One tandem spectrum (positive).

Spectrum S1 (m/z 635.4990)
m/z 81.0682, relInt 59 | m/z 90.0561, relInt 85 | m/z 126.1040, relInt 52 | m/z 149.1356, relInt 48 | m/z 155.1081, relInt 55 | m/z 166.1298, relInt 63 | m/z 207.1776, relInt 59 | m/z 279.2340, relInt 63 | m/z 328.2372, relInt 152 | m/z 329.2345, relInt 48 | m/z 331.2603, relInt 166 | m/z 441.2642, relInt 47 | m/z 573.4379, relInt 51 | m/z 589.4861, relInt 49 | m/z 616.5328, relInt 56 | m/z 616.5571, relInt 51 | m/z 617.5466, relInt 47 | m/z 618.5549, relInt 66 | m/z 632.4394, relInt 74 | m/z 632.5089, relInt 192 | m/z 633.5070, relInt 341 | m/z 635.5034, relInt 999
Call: Best ion formula, uncertain: C40H68NaO4+. This scan alone may not settle the call. RT = 12.1 min

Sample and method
Sample origin: Mus musculus
Instrument: maXis
Preparation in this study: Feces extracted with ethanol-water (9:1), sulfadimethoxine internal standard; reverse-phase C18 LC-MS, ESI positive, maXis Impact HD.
Antibiotics: none
Health: NASH, HCC, CD8KO
Strain: C57Bl/6
Method: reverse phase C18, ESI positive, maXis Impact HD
Time: 11 months
Extract: ethanol-water (9:1)
Material: feces
Treatment: high-fat diet
Genotype: Cd8a knockout
Study: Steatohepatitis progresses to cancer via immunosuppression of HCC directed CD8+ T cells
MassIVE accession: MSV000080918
